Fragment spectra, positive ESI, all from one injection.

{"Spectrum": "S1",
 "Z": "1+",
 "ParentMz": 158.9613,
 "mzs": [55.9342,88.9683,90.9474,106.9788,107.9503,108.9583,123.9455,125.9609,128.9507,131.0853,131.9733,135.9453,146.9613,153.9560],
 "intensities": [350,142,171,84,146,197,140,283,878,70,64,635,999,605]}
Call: Reads as inorganic or metal-containing ion. Estimated probability 0.80. It comes off at 9.3 min.

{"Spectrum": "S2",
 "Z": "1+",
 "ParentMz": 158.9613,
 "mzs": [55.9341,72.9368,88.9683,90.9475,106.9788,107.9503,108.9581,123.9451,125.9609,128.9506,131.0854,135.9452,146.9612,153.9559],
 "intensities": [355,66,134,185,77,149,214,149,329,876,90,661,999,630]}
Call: Reads as inorganic or metal-containing ion. Estimated probability 0.80. It comes off at 9.5 min.

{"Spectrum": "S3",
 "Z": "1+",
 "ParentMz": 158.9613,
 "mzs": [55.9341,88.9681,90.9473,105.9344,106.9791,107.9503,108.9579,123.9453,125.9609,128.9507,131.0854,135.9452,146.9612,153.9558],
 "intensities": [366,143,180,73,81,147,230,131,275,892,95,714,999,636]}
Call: Reads as inorganic or metal-containing ion. Estimated probability 0.80. It comes off at 9.5 min.

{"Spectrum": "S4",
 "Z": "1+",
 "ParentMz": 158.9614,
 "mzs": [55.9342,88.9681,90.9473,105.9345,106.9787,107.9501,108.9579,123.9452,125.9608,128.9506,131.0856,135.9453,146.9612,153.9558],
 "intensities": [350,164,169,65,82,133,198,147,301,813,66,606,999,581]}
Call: Reads as inorganic or metal-containing ion. Estimated probability 0.80. It comes off at 9.8 min.

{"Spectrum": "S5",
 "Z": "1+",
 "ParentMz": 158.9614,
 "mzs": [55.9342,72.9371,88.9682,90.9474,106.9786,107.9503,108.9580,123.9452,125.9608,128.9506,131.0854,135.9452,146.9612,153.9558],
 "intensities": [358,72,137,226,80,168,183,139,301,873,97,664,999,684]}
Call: Reads as inorganic or metal-containing ion. Estimated probability 0.80. It comes off at 9.8 min.

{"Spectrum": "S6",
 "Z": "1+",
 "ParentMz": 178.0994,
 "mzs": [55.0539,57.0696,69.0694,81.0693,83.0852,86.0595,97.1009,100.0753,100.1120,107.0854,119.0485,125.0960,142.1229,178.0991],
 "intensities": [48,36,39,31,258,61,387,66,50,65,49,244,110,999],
 "annotation": ["C4H7+","C4H9+","C5H9+","C6H9+ (loss of C2H8ClNO)","C6H11+ (loss of C2H6ClNO)","C4H8NO+ (loss of C4H9Cl)","C7H13+ (loss of CH4ClNO)","C5H10NO+ (loss of C3H7Cl)","C6H14N+ (loss of C2H3ClO)","","","","C8H16NO+ (loss of HCl)","C8H17ClNO+ precursor"]}
Call: [M+H]+ of C8H16ClNO; best candidate, uncertain: 8-chlorooctanamide, NC(=O)CCCCCCCCl. Estimated probability 0.62. It comes off at 9.8 min.
Structure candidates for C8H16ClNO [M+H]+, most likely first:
- 8-chlorooctanamide, NC(=O)CCCCCCCCl: 0.62
- not listed: 0.38

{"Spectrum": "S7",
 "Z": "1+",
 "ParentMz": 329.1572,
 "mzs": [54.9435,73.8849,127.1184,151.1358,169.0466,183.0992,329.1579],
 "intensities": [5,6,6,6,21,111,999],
 "annotation": ["","","","","C6H10NaO4+","C8H16NaO3+","C14H26NaO7+ precursor"]}
Call: Tentative composition C14H26NaO7+. Estimated probability 0.79. It comes off at 10.1 min.

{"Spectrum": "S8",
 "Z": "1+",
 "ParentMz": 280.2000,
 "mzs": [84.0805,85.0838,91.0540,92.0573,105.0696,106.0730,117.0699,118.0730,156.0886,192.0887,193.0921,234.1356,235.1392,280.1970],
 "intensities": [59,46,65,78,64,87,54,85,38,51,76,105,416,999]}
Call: Low-mass fragments fit 117.0699 C9H9+, 105.0696 C8H9+, 91.0540 C7H7+, 84.0805 C5H10N+. Often a marker: 91.0540 (benzyl or tropylium); isomers are possible. No confident formula. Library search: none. It comes off at 10.2 min.

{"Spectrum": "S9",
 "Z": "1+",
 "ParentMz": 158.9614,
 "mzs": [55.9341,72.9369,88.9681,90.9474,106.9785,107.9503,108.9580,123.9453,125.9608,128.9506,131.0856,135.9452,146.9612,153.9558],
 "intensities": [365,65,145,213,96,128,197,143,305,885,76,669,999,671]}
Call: Reads as inorganic or metal-containing ion. Estimated probability 0.80. It comes off at 10.5 min.

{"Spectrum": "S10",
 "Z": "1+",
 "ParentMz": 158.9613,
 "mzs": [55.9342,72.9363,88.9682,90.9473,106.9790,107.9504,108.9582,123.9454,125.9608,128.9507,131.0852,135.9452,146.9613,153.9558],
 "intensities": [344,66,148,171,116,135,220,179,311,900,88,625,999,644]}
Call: Reads as inorganic or metal-containing ion. Estimated probability 0.80. It comes off at 10.5 min.

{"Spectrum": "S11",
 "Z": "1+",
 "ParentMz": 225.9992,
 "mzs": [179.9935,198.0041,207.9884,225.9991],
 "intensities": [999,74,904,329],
 "annotation": ["C8H6NS2+ (loss of CH2O2)","C8H8NOS2+ (loss of CO)","C9H6NOS2+ (loss of H2O)","C9H8NO2S2+ precursor"]}
Call: [M+H]+ of C9H7NO2S2, probably 2-(1,3-benzothiazol-2-ylsulfanyl)acetic acid, O=C(O)CSc1nc2ccccc2s1. Class: Benzothiazoles. Estimated probability 0.79. It comes off at 10.7 min.
Structure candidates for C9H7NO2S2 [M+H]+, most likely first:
- 2-(1,3-benzothiazol-2-ylsulfanyl)acetic acid, O=C(O)CSc1nc2ccccc2s1: 0.79
- not listed: 0.21

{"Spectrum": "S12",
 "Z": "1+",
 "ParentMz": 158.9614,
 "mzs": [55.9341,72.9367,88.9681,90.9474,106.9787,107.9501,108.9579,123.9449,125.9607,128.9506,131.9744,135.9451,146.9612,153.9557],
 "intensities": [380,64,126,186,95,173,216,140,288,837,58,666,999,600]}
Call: Reads as inorganic or metal-containing ion. Estimated probability 0.80. It comes off at 10.8 min.

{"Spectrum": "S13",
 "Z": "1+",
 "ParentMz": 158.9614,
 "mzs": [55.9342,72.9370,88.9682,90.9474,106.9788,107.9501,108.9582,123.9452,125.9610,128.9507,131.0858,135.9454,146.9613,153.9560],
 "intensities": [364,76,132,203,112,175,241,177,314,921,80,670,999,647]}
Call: Reads as inorganic or metal-containing ion. Estimated probability 0.80. It comes off at 10.9 min.

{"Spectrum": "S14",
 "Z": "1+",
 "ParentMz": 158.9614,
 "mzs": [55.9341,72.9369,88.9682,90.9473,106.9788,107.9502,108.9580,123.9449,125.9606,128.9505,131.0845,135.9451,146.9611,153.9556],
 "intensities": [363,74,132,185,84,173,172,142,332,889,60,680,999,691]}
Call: Reads as inorganic or metal-containing ion. Estimated probability 0.80. It comes off at 11.0 min.

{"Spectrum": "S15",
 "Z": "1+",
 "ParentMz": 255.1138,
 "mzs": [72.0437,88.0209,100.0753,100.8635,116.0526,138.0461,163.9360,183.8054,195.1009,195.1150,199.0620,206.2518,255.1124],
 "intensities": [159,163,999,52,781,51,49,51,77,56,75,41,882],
 "annotation": ["C3H6NO+","C3H6NS+","C5H10NO+","","C5H10NS+","","","","","C7H19N2O2S+ (loss of C3HNa)","","","C10H20N2NaO2S+ precursor"]}
Call: [M+Na]+ of C10H20N2O2S; best candidate, uncertain: diethylcarbamothioyl N,N-diethylcarbamate, CCN(CC)C(=O)OC(=S)N(CC)CC. Estimated probability 0.56. It comes off at 11.1 min.

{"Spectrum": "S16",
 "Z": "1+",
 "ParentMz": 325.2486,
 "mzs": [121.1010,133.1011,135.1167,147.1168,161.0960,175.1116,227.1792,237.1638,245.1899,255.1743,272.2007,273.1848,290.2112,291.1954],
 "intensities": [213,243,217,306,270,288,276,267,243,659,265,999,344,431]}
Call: Neutral losses: H2O + NH3 to 290.2112. Low-mass fragments fit 147.1168 C11H15+, 135.1167 C10H15+, 133.1011 C10H13+, 121.1010 C9H13+. Formula candidates: C18H33N2O3+ (68% of fragment height). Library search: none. It comes off at 11.2 min.

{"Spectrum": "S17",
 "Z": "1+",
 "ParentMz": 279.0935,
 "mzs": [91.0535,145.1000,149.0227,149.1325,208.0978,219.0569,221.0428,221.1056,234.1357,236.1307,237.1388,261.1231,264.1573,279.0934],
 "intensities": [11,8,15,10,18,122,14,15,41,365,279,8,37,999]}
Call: Tentative composition C18H16OP+. It comes off at 11.2 min.

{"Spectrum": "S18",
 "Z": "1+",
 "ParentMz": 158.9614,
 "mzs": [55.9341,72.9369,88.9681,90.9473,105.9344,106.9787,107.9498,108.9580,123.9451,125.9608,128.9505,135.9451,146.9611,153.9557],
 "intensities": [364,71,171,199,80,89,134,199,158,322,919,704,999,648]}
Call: Reads as inorganic or metal-containing ion. Estimated probability 0.80. It comes off at 11.4 min.

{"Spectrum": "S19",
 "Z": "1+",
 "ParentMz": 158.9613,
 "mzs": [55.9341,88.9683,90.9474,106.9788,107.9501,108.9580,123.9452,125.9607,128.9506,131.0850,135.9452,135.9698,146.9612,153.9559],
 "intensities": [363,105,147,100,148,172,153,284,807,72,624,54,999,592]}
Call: Reads as inorganic or metal-containing ion. Estimated probability 0.80. It comes off at 11.5 min.

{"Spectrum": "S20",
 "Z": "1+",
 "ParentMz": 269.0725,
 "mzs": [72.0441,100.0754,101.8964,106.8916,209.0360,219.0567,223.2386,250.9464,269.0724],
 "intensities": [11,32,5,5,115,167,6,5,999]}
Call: Low-mass fragments fit 100.0754 C5H10NO+, 72.0441 C3H6NO+. No confident formula. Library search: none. It comes off at 11.8 min.

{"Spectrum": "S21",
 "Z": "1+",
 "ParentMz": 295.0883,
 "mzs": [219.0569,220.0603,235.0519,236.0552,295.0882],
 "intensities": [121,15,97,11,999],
 "annotation": ["C12H12O2P+ (loss of C6H4)","","","","C18H16O2P+ precursor"]}
Call: [M+H]+ of C18H15O2P; best candidate, uncertain: O=P(Oc1ccccc1)(c1ccccc1)c1ccccc1. Class: Benzene and substituted derivatives. Estimated probability 0.54. It comes off at 11.8 min.
Structure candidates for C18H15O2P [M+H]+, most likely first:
- O=P(Oc1ccccc1)(c1ccccc1)c1ccccc1: 0.54
- not listed: 0.46

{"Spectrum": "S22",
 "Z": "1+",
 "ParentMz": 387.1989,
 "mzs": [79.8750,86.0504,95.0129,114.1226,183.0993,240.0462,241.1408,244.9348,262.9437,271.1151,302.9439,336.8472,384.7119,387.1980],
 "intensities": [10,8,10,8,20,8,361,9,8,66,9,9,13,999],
 "annotation": ["","","","","C8H16NaO3+","","C11H22NaO4+","","","C11H20NaO6+","","","","C17H32NaO8+ precursor"]}
Call: Tentative composition C17H32NaO8+. Class: Fatty Acyls. Estimated probability 0.77. It comes off at 11.9 min.

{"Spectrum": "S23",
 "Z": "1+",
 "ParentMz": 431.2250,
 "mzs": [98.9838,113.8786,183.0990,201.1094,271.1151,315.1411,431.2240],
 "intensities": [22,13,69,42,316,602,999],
 "annotation": ["","","C8H16NaO3+","C8H18NaO4+","C11H20NaO6+","C13H24NaO7+","C19H36NaO9+ precursor"]}
Call: Likely formula C19H36O9 ([M+Na]+, ion C19H36NaO9+). Estimated probability 0.85. It comes off at 12.0 min.

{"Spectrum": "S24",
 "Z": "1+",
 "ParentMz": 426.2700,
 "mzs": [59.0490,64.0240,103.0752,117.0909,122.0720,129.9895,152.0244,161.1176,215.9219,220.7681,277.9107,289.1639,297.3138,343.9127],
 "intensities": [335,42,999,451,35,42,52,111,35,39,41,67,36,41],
 "annotation": ["C3H7O+","","C5H11O2+","C6H13O2+","","","","C8H17O3+","","","","","",""]}
Call: Tentative composition C19H40NO9+. Estimated probability 0.63. It comes off at 12.0 min.

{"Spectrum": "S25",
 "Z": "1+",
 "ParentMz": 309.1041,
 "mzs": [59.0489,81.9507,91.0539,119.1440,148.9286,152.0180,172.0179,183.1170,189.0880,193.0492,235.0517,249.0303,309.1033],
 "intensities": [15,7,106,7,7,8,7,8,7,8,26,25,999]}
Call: Low-mass fragments fit 91.0539 C7H7+, 59.0489 C3H7O+. Often a marker: 91.0539 (benzyl or tropylium); isomers are possible. No confident formula. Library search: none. It comes off at 12.2 min.

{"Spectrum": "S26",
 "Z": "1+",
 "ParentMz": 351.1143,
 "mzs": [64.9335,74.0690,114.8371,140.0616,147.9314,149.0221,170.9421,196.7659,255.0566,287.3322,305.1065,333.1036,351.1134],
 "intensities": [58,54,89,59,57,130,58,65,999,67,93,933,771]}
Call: Neutral losses: H2O to 333.1036. Formula candidates: C21H20O3P+ (48% of fragment height); C22H20ClO2+ (48% of fragment height). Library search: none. It comes off at 12.2 min.

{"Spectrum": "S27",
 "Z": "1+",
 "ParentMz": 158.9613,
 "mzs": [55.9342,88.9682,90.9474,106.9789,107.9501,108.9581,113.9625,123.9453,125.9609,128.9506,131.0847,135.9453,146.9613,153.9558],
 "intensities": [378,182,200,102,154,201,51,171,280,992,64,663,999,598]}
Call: Reads as inorganic or metal-containing ion. Estimated probability 0.80. It comes off at 12.4 min.

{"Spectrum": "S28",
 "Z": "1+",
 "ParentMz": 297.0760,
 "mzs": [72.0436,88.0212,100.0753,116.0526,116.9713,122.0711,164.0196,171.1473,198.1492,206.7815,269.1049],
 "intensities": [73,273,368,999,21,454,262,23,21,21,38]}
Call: Low-mass fragments fit 122.0711 C6H8N3+, 100.0753 C5H10NO+. No confident formula. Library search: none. It comes off at 12.5 min.

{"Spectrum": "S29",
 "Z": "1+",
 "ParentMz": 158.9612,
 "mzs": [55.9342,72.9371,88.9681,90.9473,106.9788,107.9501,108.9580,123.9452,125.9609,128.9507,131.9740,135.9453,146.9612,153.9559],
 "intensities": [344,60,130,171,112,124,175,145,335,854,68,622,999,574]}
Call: Reads as inorganic or metal-containing ion. Estimated probability 0.80. It comes off at 12.6 min.

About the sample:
Source given for the study: environmental samples
Mass spectrometer: Q Exactive
Preparation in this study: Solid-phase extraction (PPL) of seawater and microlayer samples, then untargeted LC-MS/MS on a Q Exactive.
Extract: solid-phase extraction (PPL)
Setting: seaspray mesocosm
Material: filter
Project: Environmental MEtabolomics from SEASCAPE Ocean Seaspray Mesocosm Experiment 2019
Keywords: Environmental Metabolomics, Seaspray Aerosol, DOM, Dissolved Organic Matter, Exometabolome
